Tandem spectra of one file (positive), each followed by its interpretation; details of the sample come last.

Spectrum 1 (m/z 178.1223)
178.1221 999 C11H16NO+ (precursor)
119.0489 294 C8H7O+ (C3H9N lost)
58.0653 143 C3H8N+
88.0213 84
91.0539 51 C7H7+ (C4H9NO lost)
155.9742 44
136.0614 25
137.0589 23
138.0546 23
160.0751 21
136.0211 20
137.0815 16
136.0759 16 C8H10NO+ (C3H6 lost)
120.0523 14
161.0591 13
59.0731 11
133.0644 9
ID: C11H16NO+; most likely C11H15NO as [M+H]+. No structure assigned. A better scan would help confirm this. It comes off at 9.2 min.

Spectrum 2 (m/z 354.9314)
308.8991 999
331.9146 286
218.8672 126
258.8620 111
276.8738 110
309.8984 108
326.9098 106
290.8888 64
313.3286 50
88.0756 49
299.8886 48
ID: Likely inorganic or metal-containing ion. It comes off at 9.2 min.

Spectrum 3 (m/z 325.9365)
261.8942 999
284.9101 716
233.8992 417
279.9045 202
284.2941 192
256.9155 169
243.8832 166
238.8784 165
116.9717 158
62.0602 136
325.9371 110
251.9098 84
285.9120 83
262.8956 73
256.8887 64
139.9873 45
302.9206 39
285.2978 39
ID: Likely inorganic or metal-containing ion. It comes off at 9.2 min.

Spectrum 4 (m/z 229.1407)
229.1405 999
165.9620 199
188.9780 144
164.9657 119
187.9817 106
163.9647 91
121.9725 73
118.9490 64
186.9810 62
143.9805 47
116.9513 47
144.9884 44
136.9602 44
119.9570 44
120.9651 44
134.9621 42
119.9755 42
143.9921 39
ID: Ion formula probably C10H22NaO4+. Possibly formed in the source. It comes off at 9.2 min.

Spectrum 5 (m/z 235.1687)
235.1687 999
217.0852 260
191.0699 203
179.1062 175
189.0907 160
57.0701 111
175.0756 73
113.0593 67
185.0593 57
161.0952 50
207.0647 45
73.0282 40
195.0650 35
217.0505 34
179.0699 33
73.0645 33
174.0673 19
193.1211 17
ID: Ion formula C15H23O2+; adduct and structure open. A better scan would help confirm this. It comes off at 9.2 min.

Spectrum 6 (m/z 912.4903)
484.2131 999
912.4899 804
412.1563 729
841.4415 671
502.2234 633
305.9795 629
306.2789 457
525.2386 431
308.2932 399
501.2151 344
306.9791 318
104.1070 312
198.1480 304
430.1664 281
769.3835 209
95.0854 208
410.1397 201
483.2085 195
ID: Fragments with one fitting formula: 104.1070 C5H14NO+, 95.0854 C7H11+. Often a marker: 104.1070 (choline); isomers are possible. It comes off at 9.2 min.

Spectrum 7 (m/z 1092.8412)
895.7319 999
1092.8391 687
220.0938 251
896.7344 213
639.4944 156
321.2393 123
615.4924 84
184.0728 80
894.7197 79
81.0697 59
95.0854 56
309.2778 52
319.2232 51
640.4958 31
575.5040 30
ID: Fragments with one fitting formula: 95.0854 C7H11+, 81.0697 C6H9+. It comes off at 9.3 min.

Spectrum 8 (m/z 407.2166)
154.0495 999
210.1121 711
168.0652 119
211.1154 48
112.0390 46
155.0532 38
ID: Fragments with one fitting formula: 168.0652 C8H10NO3+, 154.0495 C7H8NO3+. It comes off at 9.3 min.

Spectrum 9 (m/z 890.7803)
95.0853 999 C7H11+
81.0697 954 C6H9+
261.2209 862 C18H29O+
577.5170 789 C37H69O4+
599.5025 770
109.1008 702 C8H13+
573.4852 665 C37H65O4+
83.0855 630 C6H11+
67.0541 592 C5H7+
71.0855 533 C5H11+
121.1010 502 C9H13+
93.0696 469 C7H9+
243.2107 423 C18H27+
575.4975 418
135.1163 406 C10H15+
69.0697 393 C5H9+
97.1010 359 C7H13+
149.1317 312 C11H17+
ID: Ion formula probably C55H104NO7+. It comes off at 9.3 min.

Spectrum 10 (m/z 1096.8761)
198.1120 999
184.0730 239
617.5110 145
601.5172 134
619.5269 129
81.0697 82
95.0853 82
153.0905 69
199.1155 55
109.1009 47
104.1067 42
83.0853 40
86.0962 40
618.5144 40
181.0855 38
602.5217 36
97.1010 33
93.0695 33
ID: Fragments with one fitting formula: 95.0853 C7H11+, 81.0697 C6H9+. It comes off at 9.3 min.

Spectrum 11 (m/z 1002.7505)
306.2782 999 C20H36NO+
599.5007 301 C39H67O4+
307.2816 146
120.9659 134
81.0697 133 C6H9+
95.0853 118 C7H11+
426.2362 96
600.5043 75
109.1010 62 C8H13+
575.5004 55 C37H67O4+
551.5031 53
83.0853 47 C6H11+
697.4778 40 C39H70O8P+
93.0696 39
428.2503 36
123.1166 34
597.4852 32
121.1009 32
ID: Ion formula probably C59H105NO9P+. This ion alone may not settle the call. It comes off at 9.4 min.

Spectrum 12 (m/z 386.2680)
386.2677 999 C24H36NO3+ (precursor)
214.1069 930
368.2573 580 C24H34NO2+ (H2O lost)
170.1172 450 C9H16NO2+
173.1320 259 C13H17+
196.1328 239 C11H18NO2+
191.1792 154 C14H23+
369.2611 101
175.1476 86 C13H19+
199.1474 79 C15H19+
196.0963 69 C10H14NO3+
215.1100 65
95.0854 64 C7H11+
189.1632 56 C14H21+
182.1174 55 C10H16NO2+
358.2735 54 C23H36NO2+ (CO lost)
119.0854 53 C9H11+
311.1864 48
ID: C24H36NO3+; most likely C24H35NO3 as [M+H]+. No structure assigned. It comes off at 9.2 min.

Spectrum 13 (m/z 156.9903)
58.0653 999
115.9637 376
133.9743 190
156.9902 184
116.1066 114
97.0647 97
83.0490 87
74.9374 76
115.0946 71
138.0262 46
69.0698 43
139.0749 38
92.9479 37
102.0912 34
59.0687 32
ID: Unknown. It comes off at 9.2 min.

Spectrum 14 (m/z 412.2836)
214.1069 999
182.1171 701 C10H16NO2+
412.2833 541 C26H38NO3+ (precursor)
394.2729 250 C26H36NO2+ (H2O lost)
170.1171 169 C9H16NO2+
213.1632 142 C16H21+
196.0963 102 C10H14NO3+
225.1632 101 C17H21+
143.0853 90 C11H11+
384.2890 85 C25H38NO2+ (CO lost)
231.1738 83 C16H23O+
217.1945 81 C16H25+
196.1329 73 C11H18NO2+
224.1639 71 C13H22NO2+
215.1102 64
201.1634 55 C15H21+
395.2765 45
119.0853 44 C9H11+
ID: Ion formula C26H38NO3+; adduct and structure open. Class: Prenol lipids. It comes off at 9.3 min.

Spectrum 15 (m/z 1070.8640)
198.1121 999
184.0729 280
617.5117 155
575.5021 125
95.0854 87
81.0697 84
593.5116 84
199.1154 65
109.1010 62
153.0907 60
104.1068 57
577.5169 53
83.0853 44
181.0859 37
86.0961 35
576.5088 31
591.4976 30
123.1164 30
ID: Fragments with one fitting formula: 153.0907 C9H13O2+, 109.1010 C8H13+, 104.1068 C5H14NO+, 95.0854 C7H11+, 81.0697 C6H9+. It comes off at 9.3 min.

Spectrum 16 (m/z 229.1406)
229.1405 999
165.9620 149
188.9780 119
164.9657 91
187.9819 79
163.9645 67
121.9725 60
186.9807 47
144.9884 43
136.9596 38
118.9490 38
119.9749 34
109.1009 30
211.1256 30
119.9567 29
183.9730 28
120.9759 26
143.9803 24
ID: Not annotated. It comes off at 9.4 min.

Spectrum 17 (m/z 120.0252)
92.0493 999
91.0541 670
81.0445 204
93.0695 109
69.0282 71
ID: Not annotated. It comes off at 9.4 min.

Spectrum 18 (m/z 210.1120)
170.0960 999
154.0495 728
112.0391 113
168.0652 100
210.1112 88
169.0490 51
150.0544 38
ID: C11H16NO3+; most likely C11H15NO3 as [M+H]+. No structure assigned. Much of the strong signal is not assigned to this ion. It comes off at 9.2 min.

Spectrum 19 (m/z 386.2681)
386.2676 999 C24H36NO3+ (precursor)
214.1069 975
368.2573 593 C24H34NO2+ (H2O lost)
170.1171 492 C9H16NO2+
173.1321 306 C13H17+
196.1329 269 C11H18NO2+
191.1790 174 C14H23+
369.2602 96
175.1478 85 C13H19+
199.1479 81 C15H19+
196.0963 74 C10H14NO3+
182.1175 68 C10H16NO2+
189.1634 61 C14H21+
215.1103 57
95.0853 55 C7H11+
358.2737 53 C23H36NO2+ (CO lost)
119.0852 50 C9H11+
121.1008 43 C9H13+
ID: C24H36NO3+; most likely C24H35NO3 as [M+H]+. No structure assigned. It comes off at 9.3 min.

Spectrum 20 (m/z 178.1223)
178.1222 999 C11H16NO+ (precursor)
119.0489 311 C8H7O+ (C3H9N lost)
58.0653 141 C3H8N+
88.0214 84
91.0540 43 C7H7+ (C4H9NO lost)
155.9743 38
137.0817 24
160.0753 22
136.0212 20
138.0547 19
136.0613 16
120.0523 16
59.0731 14
137.0592 14
136.0755 13 C8H10NO+ (C3H6 lost)
161.0592 11
ID: C11H16NO+; most likely C11H15NO as [M+H]+. No structure assigned. A better scan would help confirm this. It comes off at 9.4 min.

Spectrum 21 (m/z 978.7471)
306.2782 999 C20H36NO+
575.5012 322 C37H67O4+
307.2817 122
95.0853 110 C7H11+
81.0697 97 C6H9+
576.5041 80
282.2783 61 C18H36NO+
83.0853 47 C6H11+
109.1009 44 C8H13+
69.0698 32
120.9657 31
71.0855 30
ID: Ion formula probably C57H105NO9P+. A better scan would help confirm this. It comes off at 9.2 min.
Chance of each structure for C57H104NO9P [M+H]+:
CCCCCC=CCC=CCCCCCCCC(=O)NCCOP(=O)(O)OCC(COC(=O)CCCCCCCCCCCCCCC)OC(=O)CCCCCCCC=CCC=CCCCCC: 0.24
CCCCCC=CCC=CCCCCCCCC(=O)NCCOP(=O)(O)OCC(COC(=O)CCCCCCCC=CCC=CCCCCC)OC(=O)CCCCCCCCCCCCCCC: 0.14
something else: 0.62

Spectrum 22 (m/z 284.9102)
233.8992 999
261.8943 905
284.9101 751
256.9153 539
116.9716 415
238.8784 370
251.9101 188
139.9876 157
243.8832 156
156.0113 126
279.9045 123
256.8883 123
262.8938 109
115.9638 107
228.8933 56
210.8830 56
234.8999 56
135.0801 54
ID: Likely inorganic or metal-containing ion. It comes off at 9.2 min.

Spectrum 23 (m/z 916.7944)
95.0853 999 C7H11+
81.0697 852 C6H9+
599.5010 668 C39H67O4+
67.0542 641 C5H7+
83.0854 553 C6H11+
601.5151 512
69.0698 509 C5H9+
109.1009 479 C8H13+
121.1007 474 C9H13+
97.1009 425 C7H13+
93.0695 410 C7H9+
603.5298 393
261.2213 379 C18H29O+
107.0852 371 C8H11+
339.2892 325 C21H39O3+
135.1163 312 C10H15+
71.0854 254 C5H11+
149.1322 249 C11H17+
ID: Ion formula probably C57H106NO7+. It comes off at 9.3 min.

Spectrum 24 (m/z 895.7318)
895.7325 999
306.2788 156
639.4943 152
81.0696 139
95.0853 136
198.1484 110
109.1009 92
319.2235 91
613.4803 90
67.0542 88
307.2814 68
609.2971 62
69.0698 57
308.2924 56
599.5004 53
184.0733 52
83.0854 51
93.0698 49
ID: Fragments with one fitting formula: 109.1009 C8H13+, 95.0853 C7H11+, 93.0698 C7H9+, 83.0854 C6H11+, 81.0696 C6H9+, 69.0698 C5H9+, 67.0542 C5H7+. It comes off at 9.3 min.

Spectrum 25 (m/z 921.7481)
921.7483 999 C57H102NaO7+ (precursor)
639.4938 173 C39H68NaO5+
95.0852 110 C7H11+
81.0698 94 C6H9+
319.2237 78 C18H32NaO3+
67.0543 65 C5H7+
83.0854 54 C6H11+
69.0699 53 C5H9+
306.2790 52
641.5080 44 C39H70NaO5+
135.1167 44 C10H15+
109.1012 43 C8H13+
321.2397 42 C18H34NaO3+
640.5001 38
71.0855 37 C5H11+
93.0697 36 C7H9+
121.1012 35 C9H13+
97.1011 35 C7H13+
ID: Ion formula probably C57H102NaO7+. It comes off at 9.3 min.

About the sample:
MS platform: Q Exactive
Sample: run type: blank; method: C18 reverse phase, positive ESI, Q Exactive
Data set: Chemical and Genetic Fungal Diversity
Keywords: LCMS, ALTERNARIA
